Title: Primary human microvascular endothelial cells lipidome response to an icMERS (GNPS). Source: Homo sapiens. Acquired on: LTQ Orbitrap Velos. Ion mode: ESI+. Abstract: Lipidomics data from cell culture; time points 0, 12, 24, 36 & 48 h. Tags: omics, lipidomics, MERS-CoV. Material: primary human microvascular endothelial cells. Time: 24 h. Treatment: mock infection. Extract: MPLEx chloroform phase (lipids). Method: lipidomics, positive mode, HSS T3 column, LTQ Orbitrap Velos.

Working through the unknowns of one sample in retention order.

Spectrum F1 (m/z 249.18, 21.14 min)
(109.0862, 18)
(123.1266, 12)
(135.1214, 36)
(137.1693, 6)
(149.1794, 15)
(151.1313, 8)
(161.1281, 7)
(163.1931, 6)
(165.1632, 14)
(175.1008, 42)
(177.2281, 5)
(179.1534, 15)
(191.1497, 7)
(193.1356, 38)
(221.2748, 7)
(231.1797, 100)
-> Low-mass fragments fit 165.1632 C12H21+, 161.1281 C7H17N2O2+.

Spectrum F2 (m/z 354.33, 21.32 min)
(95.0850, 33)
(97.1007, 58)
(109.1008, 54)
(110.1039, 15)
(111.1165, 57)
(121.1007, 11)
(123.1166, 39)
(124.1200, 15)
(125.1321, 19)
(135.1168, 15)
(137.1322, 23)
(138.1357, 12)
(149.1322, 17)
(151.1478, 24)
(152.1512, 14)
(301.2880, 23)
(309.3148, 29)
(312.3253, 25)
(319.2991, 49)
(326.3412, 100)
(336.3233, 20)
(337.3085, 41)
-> Low-mass fragments fit 151.1478 C11H19+, 149.1322 C11H17+, 137.1322 C10H17+, 135.1168 C10H15+, 125.1321 C9H17+, 123.1166 C9H15+, 121.1007 C9H13+, 111.1165 C8H15+, 109.1008 C8H13+, 97.1007 C7H13+, 95.0850 C7H11+.

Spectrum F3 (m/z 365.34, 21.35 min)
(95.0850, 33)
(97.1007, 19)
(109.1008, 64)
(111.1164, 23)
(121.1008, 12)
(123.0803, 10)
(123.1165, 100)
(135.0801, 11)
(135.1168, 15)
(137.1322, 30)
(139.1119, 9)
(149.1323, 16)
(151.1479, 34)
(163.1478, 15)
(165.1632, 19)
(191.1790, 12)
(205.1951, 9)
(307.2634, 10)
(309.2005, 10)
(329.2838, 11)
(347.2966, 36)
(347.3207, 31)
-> Low-mass fragments fit 165.1632 C12H21+, 163.1478 C12H19+, 151.1479 C11H19+, 149.1323 C11H17+, 139.1119 C9H15O+, 137.1322 C10H17+, 135.1168 C10H15+, 135.0801 C9H11O+, 123.1165 C9H15+, 123.0803 C8H11O+, 121.1008 C9H13+, 111.1164 C8H15+, 109.1008 C8H13+, 97.1007 C7H13+, 95.0850 C7H11+.

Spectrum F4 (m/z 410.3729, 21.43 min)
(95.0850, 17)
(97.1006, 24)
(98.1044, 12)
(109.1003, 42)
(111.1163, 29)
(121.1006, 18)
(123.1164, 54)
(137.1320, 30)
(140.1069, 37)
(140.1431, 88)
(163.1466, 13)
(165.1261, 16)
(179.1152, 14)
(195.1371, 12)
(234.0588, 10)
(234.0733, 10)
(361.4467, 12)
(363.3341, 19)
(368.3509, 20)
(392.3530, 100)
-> Low-mass fragments fit 140.1431 C9H18N+, 140.1069 C8H14NO+, 137.1320 C10H17+, 123.1164 C9H15+, 121.1006 C9H13+, 111.1163 C8H15+, 109.1003 C8H13+, 97.1006 C7H13+, 95.0850 C7H11+.

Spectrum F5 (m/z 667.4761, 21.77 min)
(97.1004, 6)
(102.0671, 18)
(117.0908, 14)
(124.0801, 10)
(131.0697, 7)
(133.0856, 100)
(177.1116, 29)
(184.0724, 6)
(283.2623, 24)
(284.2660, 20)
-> Low-mass fragments fit 133.0856 C6H13O3+, 117.0908 C6H13O2+, 97.1004 C7H13+. Commonly read as 133.0856 (polyethylene glycol unit), though other structures fit.

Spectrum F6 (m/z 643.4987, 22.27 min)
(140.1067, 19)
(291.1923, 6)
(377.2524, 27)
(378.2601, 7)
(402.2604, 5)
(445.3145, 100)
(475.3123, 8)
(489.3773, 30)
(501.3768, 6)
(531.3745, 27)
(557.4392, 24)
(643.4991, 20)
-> Low-mass fragments fit 140.1067 C8H14NO+.

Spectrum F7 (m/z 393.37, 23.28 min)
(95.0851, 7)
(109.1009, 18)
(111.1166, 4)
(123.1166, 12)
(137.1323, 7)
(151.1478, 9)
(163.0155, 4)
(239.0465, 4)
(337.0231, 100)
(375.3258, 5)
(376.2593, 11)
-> Low-mass fragments fit 151.1478 C11H19+, 137.1323 C10H17+, 123.1166 C9H15+, 109.1009 C8H13+, 95.0851 C7H11+.

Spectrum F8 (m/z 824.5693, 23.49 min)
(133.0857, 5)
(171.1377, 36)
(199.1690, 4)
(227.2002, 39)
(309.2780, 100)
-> Low-mass fragments fit 171.1377 C10H19O2+, 133.0857 C6H13O3+.

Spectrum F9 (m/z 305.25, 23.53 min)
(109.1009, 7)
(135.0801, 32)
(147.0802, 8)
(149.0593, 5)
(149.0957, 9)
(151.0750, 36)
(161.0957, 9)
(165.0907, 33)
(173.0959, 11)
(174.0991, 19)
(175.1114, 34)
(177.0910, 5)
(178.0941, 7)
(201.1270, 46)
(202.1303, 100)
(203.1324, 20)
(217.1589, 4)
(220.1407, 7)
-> No annotation.

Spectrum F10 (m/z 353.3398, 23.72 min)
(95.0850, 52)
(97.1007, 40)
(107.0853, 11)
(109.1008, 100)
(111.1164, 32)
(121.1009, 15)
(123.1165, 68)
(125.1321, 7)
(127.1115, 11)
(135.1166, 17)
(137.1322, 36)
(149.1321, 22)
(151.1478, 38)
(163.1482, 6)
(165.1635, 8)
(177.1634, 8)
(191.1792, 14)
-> Low-mass fragments fit 165.1635 C12H21+, 151.1478 C11H19+, 149.1321 C11H17+, 137.1322 C10H17+, 135.1166 C10H15+, 127.1115 C8H15O+, 125.1321 C9H17+, 123.1165 C9H15+, 121.1009 C9H13+, 111.1164 C8H15+, 109.1008 C8H13+, 107.0853 C8H11+, 97.1007 C7H13+, 95.0850 C7H11+.

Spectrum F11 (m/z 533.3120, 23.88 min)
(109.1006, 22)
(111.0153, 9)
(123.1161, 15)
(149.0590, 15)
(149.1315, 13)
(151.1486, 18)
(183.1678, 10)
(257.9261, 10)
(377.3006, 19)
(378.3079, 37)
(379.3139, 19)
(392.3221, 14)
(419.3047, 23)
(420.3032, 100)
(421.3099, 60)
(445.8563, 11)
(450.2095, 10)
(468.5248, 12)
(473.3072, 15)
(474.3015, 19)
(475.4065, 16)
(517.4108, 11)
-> Low-mass fragments fit 149.1315 C11H17+, 123.1161 C9H15+, 109.1006 C8H13+.

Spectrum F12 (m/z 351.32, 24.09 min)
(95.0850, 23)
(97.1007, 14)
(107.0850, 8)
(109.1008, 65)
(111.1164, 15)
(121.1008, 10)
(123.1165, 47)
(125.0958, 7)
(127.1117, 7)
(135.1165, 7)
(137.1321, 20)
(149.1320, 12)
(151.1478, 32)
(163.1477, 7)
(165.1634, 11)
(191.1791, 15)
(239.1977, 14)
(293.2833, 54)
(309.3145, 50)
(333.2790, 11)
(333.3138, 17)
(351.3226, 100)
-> Low-mass fragments fit 151.1478 C11H19+, 149.1320 C11H17+, 137.1321 C10H17+, 135.1165 C10H15+, 127.1117 C8H15O+, 125.0958 C8H13O+, 123.1165 C9H15+, 121.1008 C9H13+, 111.1164 C8H15+, 109.1008 C8H13+, 107.0850 C8H11+, 97.1007 C7H13+, 95.0850 C7H11+.

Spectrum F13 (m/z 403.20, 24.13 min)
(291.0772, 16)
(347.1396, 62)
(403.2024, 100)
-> Not annotated.

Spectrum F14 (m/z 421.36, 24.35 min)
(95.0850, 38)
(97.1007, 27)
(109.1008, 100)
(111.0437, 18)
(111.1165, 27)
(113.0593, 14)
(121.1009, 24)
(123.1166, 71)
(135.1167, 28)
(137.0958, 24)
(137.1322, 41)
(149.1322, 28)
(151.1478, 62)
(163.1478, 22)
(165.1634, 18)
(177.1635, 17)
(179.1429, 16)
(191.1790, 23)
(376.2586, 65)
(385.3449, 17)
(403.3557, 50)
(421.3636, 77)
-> Low-mass fragments fit 165.1634 C12H21+, 163.1478 C12H19+, 151.1478 C11H19+, 149.1322 C11H17+, 137.1322 C10H17+, 137.0958 C9H13O+, 135.1167 C10H15+, 123.1166 C9H15+, 121.1009 C9H13+, 113.0593 C6H9O2+, 111.1165 C8H15+, 111.0437 C6H7O2+, 109.1008 C8H13+, 97.1007 C7H13+, 95.0850 C7H11+.

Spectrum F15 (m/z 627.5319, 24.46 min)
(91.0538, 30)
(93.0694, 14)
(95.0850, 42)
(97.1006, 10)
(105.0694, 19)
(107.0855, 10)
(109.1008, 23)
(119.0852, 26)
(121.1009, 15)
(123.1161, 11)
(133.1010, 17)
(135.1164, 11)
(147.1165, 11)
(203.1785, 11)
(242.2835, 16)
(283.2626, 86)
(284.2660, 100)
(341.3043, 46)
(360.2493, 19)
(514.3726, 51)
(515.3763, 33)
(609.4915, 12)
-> Low-mass fragments fit 147.1165 C11H15+, 135.1164 C10H15+, 133.1010 C10H13+, 123.1161 C9H15+, 121.1009 C9H13+, 119.0852 C9H11+, 109.1008 C8H13+, 107.0855 C8H11+, 105.0694 C8H9+, 97.1006 C7H13+, 95.0850 C7H11+, 93.0694 C7H9+, 91.0538 C7H7+. Commonly read as 91.0538 (benzyl or tropylium), though other structures fit.

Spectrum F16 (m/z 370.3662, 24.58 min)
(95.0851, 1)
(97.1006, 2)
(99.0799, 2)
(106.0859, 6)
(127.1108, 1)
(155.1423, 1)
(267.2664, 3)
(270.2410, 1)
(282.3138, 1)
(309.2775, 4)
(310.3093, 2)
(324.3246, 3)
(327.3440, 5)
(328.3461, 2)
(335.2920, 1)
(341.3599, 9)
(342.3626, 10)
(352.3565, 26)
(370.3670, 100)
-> Low-mass fragments fit 106.0859 C4H12NO2+, 97.1006 C7H13+, 95.0851 C7H11+.

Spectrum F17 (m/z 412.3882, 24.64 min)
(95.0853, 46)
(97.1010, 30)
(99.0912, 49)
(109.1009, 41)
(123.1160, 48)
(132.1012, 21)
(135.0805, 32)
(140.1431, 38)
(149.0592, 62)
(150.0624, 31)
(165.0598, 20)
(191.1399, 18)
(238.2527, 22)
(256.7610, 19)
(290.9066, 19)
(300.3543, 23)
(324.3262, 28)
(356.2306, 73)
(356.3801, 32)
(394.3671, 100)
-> Low-mass fragments fit 140.1431 C9H18N+, 135.0805 C9H11O+, 123.1160 C9H15+, 109.1009 C8H13+, 99.0912 C5H11N2+, 97.1010 C7H13+, 95.0853 C7H11+.

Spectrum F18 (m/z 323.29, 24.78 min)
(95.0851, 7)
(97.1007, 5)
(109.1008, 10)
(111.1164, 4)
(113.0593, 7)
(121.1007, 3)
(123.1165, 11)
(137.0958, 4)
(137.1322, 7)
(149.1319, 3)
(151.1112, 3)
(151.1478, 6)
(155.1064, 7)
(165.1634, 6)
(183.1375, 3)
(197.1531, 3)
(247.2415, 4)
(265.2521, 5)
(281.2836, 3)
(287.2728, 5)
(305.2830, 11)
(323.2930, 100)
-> Low-mass fragments fit 123.1165 C9H15+, 121.1007 C9H13+, 111.1164 C8H15+, 109.1008 C8H13+, 97.1007 C7H13+, 95.0851 C7H11+.

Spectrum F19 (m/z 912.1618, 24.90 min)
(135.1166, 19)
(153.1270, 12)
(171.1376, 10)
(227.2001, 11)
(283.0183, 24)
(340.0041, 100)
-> Low-mass fragments fit 171.1376 C10H19O2+, 153.1270 C10H17O+, 135.1166 C10H15+.

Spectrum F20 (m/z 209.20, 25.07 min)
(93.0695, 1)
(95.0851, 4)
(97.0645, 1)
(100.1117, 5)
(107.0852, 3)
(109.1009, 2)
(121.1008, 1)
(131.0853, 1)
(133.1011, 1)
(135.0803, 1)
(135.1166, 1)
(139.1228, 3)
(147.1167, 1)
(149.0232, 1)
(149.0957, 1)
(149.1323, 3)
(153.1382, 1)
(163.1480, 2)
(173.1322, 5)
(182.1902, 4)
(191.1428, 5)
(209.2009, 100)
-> Low-mass fragments fit 163.1480 C12H19+, 153.1382 C9H17N2+, 149.1323 C11H17+, 139.1228 C8H15N2+, 135.1166 C10H15+, 121.1008 C9H13+, 109.1009 C8H13+, 107.0852 C8H11+, 100.1117 C6H14N+, 95.0851 C7H11+, 93.0695 C7H9+.

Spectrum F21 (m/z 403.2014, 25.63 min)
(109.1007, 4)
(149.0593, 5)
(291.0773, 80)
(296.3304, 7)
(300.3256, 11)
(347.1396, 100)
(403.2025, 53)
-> Not annotated.

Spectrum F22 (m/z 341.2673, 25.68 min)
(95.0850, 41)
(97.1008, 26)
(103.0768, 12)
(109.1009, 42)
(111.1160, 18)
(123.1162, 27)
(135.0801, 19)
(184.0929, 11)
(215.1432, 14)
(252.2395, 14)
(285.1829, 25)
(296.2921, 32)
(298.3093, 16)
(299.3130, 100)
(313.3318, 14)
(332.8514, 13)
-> Low-mass fragments fit 135.0801 C9H11O+, 123.1162 C9H15+, 111.1160 C8H15+, 109.1009 C8H13+, 97.1008 C7H13+, 95.0850 C7H11+.
